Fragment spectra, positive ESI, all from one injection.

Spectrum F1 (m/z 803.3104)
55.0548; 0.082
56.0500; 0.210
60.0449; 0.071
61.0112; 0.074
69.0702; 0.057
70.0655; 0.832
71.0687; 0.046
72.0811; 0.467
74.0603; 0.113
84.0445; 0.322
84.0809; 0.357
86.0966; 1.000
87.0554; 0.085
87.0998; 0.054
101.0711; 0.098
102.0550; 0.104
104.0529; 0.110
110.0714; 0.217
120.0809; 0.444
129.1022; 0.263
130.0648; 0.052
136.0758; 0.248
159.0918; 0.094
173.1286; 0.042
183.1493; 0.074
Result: Low-mass fragments fit 86.0966 C5H12N+, 72.0811 C4H10N+, 70.0655 C4H8N+. Retention time: 5.1 min.

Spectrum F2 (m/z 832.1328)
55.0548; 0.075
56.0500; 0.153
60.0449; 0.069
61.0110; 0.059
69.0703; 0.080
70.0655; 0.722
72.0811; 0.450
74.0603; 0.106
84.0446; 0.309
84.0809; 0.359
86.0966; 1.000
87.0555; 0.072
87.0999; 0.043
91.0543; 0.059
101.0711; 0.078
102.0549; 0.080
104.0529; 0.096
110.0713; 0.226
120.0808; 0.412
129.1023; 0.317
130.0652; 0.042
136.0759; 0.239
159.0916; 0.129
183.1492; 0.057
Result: Low-mass fragments fit 86.0966 C5H12N+, 72.0811 C4H10N+, 70.0655 C4H8N+. Retention time: 5.1 min.

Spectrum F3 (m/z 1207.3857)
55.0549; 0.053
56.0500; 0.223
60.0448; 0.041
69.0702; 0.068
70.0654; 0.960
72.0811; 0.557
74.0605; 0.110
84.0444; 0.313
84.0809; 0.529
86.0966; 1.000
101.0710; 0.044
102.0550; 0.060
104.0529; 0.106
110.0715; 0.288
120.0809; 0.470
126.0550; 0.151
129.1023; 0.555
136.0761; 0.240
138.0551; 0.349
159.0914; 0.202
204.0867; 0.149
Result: Low-mass fragments fit 86.0966 C5H12N+, 72.0811 C4H10N+, 70.0654 C4H8N+. Retention time: 5.1 min.

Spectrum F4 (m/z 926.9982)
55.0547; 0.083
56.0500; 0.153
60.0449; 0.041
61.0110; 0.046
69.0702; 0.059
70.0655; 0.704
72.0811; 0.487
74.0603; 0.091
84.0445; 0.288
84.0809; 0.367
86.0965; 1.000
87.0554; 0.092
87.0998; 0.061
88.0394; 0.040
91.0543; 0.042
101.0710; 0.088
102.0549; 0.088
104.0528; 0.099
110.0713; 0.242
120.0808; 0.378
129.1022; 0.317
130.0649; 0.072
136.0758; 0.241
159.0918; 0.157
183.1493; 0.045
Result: Low-mass fragments fit 86.0965 C5H12N+, 72.0811 C4H10N+, 70.0655 C4H8N+. Retention time: 5.2 min.

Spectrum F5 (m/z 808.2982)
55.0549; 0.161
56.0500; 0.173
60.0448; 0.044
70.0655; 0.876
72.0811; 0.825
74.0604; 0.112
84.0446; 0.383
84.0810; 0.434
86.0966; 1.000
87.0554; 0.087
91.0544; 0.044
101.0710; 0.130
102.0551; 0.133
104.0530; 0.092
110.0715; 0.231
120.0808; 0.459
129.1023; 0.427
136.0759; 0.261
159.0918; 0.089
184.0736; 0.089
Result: Low-mass fragments fit 86.0966 C5H12N+, 72.0811 C4H10N+, 70.0655 C4H8N+. Retention time: 5.5 min.

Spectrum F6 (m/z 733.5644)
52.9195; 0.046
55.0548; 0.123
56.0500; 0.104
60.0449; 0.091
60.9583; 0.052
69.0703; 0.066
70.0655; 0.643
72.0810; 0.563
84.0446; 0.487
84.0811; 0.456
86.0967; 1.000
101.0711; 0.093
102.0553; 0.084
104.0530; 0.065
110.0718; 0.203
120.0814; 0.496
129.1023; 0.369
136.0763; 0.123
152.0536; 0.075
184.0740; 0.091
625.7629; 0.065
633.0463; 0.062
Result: Low-mass fragments fit 86.0967 C5H12N+, 72.0810 C4H10N+, 70.0655 C4H8N+. Retention time: 5.6 min.

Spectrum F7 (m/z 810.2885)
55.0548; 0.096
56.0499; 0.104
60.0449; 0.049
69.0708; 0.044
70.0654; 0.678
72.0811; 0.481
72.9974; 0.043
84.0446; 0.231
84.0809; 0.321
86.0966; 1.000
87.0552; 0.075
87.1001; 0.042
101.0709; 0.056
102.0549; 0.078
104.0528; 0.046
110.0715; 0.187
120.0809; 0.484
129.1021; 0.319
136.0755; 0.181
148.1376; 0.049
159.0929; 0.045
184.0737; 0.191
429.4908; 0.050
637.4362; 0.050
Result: Low-mass fragments fit 120.0809 C8H10N+, 86.0966 C5H12N+, 70.0654 C4H8N+. Retention time: 5.9 min.

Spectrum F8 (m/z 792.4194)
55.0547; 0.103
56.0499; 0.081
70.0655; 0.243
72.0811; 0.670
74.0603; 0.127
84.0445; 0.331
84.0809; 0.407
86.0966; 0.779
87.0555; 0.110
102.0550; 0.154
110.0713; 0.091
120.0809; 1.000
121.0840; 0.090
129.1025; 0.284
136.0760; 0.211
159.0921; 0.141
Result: Low-mass fragments fit 120.0809 C8H10N+, 86.0966 C5H12N+, 72.0811 C4H10N+. Retention time: 6.0 min.

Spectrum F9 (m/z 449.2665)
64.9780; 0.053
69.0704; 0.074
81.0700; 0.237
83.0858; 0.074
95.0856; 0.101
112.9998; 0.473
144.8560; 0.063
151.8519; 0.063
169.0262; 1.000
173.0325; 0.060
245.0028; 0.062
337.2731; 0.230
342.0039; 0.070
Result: [M+H]+ of C22H41O7P; a weak lead is CCCCCC=CCC=CCCCCCCCC(=O)OCC(O)COP(=O)(O)OC or something close to it. Estimated probability 0.50. Retention time: 6.8 min.
Ranked candidates for C22H41O7P [M+H]+: 0.50 CCCCCC=CCC=CCCCCCCCC(=O)OCC(O)COP(=O)(O)OC | 0.04 CCCCCC=CCC=CCCCCCCCC(=O)OC(CO)COP(=O)(O)OC (in silico) | 0.46 not listed

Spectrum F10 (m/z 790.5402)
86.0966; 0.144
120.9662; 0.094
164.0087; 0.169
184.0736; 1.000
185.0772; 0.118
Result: Best ion formula, uncertain: C43H78NNaO8P+. Estimated probability 0.77. Retention time: 7.9 min.

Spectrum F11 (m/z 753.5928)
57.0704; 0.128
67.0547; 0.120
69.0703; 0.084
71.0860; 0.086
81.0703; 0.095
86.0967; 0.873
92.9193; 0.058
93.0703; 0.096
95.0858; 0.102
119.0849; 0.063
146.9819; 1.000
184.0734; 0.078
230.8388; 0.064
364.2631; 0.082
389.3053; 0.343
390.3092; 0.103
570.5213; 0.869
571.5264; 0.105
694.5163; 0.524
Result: Probably SM 36:1;O2, C41H83N2O6P, as [M+Na]+. Estimated probability 0.90. Retention time: 8.2 min.
